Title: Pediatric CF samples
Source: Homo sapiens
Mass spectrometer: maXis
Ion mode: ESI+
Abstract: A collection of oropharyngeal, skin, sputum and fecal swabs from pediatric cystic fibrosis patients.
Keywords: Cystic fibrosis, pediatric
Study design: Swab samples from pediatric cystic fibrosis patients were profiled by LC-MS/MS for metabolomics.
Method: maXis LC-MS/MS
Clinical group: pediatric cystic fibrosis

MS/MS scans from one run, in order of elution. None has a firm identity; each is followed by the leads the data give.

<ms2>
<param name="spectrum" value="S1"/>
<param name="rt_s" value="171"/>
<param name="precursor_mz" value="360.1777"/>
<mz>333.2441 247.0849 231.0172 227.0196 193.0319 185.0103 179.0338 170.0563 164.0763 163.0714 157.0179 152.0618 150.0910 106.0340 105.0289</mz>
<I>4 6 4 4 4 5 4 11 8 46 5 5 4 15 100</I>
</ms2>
Ion formula C20H26NO5+; adduct and structure open. This scan alone may not settle the call. Some main peaks are unassigned, so the spectrum may be mixed.

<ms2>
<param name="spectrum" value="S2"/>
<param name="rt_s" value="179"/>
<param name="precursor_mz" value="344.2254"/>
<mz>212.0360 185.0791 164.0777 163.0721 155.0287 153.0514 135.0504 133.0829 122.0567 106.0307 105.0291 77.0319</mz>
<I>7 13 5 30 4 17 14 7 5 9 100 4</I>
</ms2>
Best ion formula, uncertain: C14H34NO8+. This scan alone may not settle the call. Some main peaks are unassigned, so the spectrum may be mixed.

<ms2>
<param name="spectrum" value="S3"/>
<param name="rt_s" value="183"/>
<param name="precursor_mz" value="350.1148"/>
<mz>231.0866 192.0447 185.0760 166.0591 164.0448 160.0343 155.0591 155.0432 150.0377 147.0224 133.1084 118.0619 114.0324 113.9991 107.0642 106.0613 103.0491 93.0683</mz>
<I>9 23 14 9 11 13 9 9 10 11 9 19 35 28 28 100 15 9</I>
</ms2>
[M+H]+ of C16H19N3O4S; a weak lead is Ampicillin, CC1(C)SC2C(NC(=O)C(N)c3ccccc3)C(=O)N2C1C(=O)O or something close to it. Class: Lactams. Estimated probability 0.56.
Peak assignments: m/z 164.0448 C7H6N3O2+ | m/z 160.0343 C4H6N3O4+ | m/z 155.0591 C10H7N2+ | m/z 150.0377 C8H8NS+ | m/z 103.0491 C3H7N2O2+
Structure candidates for C16H19N3O4S [M+H]+, most likely first: 0.56 Ampicillin, CC1(C)SC2C(NC(=O)C(N)c3ccccc3)C(=O)N2C1C(=O)O | 0.44 other

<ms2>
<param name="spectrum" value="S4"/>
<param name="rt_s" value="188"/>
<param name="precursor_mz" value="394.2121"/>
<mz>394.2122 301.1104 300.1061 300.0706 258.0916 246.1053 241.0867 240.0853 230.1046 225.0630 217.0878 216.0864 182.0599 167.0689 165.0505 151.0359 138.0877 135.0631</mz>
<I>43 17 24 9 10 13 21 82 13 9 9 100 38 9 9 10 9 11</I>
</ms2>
Best ion formula, uncertain: C23H28N3O3+. This scan alone may not settle the call.

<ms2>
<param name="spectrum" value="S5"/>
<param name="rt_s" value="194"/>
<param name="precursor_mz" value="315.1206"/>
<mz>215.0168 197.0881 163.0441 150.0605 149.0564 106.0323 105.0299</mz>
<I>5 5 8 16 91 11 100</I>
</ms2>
Ion formula C18H19O5+; adduct and structure open. Some main peaks are unassigned, so the spectrum may be mixed.

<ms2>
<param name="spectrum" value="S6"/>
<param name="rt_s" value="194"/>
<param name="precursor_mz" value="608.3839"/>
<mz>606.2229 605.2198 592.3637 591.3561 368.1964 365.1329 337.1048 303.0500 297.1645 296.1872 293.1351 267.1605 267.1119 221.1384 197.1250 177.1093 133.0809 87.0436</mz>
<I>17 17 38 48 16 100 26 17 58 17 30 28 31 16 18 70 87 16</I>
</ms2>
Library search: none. No confident formula. Mass differences fit NH3 to 591.3561. Small ions: 87.0436 C4H7O2+.

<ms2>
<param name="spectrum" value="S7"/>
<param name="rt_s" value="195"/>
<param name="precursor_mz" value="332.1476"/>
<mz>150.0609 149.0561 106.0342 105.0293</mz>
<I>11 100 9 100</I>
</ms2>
Ion formula C18H22NO5+; adduct and structure open. This scan alone may not settle the call. Some main peaks are unassigned, so the spectrum may be mixed.

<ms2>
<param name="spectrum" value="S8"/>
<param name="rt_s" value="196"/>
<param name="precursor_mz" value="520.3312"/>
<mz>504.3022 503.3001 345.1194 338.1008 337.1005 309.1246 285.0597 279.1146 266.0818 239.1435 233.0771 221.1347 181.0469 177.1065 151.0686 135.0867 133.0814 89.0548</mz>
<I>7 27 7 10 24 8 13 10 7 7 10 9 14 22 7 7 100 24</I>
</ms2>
Ion formula C22H50NO12+; adduct and structure open. This scan alone may not settle the call. Some main peaks are unassigned, so the spectrum may be mixed.

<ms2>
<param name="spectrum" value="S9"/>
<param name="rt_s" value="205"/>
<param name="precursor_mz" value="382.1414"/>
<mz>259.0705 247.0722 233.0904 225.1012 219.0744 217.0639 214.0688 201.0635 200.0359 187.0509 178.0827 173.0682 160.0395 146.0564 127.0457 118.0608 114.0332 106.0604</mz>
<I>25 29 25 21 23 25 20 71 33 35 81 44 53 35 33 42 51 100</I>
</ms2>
Best ion formula, uncertain: C17H24N3O5S+. This scan alone may not settle the call. Estimated probability 0.72.
Peak assignments: m/z 259.0705 C13H11N2O4+ | m/z 247.0722 C15H9N3O+• | m/z 233.0904 C12H13N2O3+ | m/z 225.1012 C14H13N2O+ | m/z 214.0688 C13H12NS+ | m/z 201.0635 C8H11NO5+• | m/z 160.0395 C9H6NO2+ | m/z 146.0564 C4H8N3O3+ | m/z 118.0608 C3H8N3O2+

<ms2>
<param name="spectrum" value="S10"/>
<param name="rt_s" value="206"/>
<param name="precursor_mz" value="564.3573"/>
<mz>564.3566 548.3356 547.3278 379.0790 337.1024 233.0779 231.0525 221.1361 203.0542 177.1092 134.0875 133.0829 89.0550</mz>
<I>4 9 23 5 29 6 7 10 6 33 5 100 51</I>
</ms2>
Best ion formula, uncertain: C24H54NO13+. Some main peaks are unassigned, so the spectrum may be mixed.

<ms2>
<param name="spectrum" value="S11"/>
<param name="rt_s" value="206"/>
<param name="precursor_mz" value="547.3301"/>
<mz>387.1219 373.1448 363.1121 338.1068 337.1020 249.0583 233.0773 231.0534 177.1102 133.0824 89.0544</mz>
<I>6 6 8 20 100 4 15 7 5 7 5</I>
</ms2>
Best ion formula, uncertain: C24H51O13+. Another ion of the same compound would help confirm this. Some main peaks are unassigned, so the spectrum may be mixed.

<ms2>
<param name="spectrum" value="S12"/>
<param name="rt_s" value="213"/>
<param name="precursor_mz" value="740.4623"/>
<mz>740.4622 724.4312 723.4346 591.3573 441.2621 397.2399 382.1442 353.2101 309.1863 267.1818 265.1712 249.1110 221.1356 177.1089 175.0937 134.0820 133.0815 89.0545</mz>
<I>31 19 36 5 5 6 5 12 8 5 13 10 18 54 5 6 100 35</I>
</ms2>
Best ion formula, uncertain: C32H70NO17+. Some main peaks are unassigned, so the spectrum may be mixed.

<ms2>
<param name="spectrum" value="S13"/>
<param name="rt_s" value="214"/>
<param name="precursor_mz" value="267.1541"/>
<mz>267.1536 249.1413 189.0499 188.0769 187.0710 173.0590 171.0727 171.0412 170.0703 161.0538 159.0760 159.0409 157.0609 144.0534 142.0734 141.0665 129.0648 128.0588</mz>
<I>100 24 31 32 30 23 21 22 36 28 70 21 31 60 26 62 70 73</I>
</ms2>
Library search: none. No confident formula.

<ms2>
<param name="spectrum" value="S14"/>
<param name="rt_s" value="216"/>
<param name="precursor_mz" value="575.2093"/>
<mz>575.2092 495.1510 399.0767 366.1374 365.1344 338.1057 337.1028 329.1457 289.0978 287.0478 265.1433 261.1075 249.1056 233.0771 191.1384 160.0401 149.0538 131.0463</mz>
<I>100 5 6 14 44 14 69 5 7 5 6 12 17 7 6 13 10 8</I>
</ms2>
Best ion formula, uncertain: C27H36NaO12+. This scan alone may not settle the call. Estimated probability 0.81.
Peak assignments: m/z 575.2092 C27H36NaO12+ (precursor) | m/z 365.1344 C20H22NaO5+ | m/z 337.1028 C18H18NaO5+ | m/z 265.1433 C15H21O4+ | m/z 233.0771 C11H14NaO4+ | m/z 131.0463 C7H8NaO+

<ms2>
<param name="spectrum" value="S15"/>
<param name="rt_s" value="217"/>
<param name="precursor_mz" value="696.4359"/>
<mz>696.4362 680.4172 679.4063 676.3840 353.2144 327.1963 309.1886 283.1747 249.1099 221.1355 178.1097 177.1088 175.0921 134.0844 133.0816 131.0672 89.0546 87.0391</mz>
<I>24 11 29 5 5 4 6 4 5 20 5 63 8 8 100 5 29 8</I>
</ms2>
Ion formula C30H66NO16+; adduct and structure open. This scan alone may not settle the call. Some main peaks are unassigned, so the spectrum may be mixed.

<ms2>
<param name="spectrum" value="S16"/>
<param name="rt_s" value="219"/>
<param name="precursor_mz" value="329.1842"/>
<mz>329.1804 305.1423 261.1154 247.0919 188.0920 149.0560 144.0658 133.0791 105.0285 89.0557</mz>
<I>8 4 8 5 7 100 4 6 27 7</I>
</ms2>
Best ion formula, uncertain: C19H25N2O3+. Some main peaks are unassigned, so the spectrum may be mixed.

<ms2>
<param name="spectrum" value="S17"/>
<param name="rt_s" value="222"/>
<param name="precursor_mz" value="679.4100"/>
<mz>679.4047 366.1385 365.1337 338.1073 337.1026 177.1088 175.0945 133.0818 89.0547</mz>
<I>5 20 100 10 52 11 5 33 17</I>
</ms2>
Best ion formula, uncertain: C30H63O16+. Another ion of the same compound would help confirm this.

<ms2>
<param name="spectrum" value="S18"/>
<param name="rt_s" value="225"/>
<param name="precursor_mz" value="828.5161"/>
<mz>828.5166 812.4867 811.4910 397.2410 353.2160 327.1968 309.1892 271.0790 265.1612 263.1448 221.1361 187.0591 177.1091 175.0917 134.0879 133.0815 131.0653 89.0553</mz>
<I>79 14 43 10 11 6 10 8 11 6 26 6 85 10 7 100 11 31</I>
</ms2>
Best ion formula, uncertain: C36H78NO19+. This scan alone may not settle the call. Some main peaks are unassigned, so the spectrum may be mixed.

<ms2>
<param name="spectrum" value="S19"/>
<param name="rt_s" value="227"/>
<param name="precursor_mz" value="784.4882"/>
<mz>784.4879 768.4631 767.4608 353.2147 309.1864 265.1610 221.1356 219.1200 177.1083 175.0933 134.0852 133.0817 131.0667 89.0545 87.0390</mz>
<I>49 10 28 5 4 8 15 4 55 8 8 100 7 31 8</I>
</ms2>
Best ion formula, uncertain: C34H74NO18+. This scan alone may not settle the call. Some main peaks are unassigned, so the spectrum may be mixed.

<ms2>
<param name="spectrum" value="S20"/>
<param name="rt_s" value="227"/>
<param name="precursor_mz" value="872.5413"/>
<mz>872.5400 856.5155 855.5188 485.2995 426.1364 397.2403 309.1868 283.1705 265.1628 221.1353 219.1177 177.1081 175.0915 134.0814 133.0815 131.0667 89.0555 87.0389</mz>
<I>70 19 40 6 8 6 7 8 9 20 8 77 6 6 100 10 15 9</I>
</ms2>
Best ion formula, uncertain: C38H82NO20+. This scan alone may not settle the call. Some main peaks are unassigned, so the spectrum may be mixed.

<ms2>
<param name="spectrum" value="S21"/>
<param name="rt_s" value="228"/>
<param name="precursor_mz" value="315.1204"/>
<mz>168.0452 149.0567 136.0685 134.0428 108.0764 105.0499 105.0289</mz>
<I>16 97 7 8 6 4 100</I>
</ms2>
Ion formula C18H19O5+; adduct and structure open. Some main peaks are unassigned, so the spectrum may be mixed.

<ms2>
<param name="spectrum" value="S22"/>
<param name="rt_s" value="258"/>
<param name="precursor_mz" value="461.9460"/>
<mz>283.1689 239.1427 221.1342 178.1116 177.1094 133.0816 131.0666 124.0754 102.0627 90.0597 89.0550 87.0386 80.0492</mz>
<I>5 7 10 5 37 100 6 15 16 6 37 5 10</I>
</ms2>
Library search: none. No confident formula. Small ions: 124.0754 C7H10NO+, 80.0492 C5H6N+.

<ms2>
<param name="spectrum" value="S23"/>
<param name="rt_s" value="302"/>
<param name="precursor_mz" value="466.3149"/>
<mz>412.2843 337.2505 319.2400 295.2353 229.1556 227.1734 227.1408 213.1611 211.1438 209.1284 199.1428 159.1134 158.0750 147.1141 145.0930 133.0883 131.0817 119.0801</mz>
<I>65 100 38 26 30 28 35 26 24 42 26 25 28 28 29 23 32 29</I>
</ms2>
Ion formula C26H44NO6+; adduct and structure open. Some main peaks are unassigned, so the spectrum may be mixed.

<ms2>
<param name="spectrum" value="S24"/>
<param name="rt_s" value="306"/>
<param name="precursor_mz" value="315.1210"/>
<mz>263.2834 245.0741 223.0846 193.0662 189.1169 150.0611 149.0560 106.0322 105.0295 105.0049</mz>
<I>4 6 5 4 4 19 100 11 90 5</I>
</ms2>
Ion formula C18H19O5+; adduct and structure open. Some main peaks are unassigned, so the spectrum may be mixed.

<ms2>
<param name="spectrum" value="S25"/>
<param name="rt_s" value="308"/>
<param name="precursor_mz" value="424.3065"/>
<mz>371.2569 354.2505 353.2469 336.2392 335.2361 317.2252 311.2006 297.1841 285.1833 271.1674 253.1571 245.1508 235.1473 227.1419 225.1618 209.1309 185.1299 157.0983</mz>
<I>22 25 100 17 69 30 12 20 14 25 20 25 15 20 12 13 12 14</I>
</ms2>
Tentatively 7-Ketodeoxycholic acid, CC(CCC(=O)O)C1CCC2C3C(=O)CC4CC(O)CCC4(C)C3CC(O)C12C (C24H38O5, [M+NH4]+). Some main peaks are unassigned, so the spectrum may be mixed.
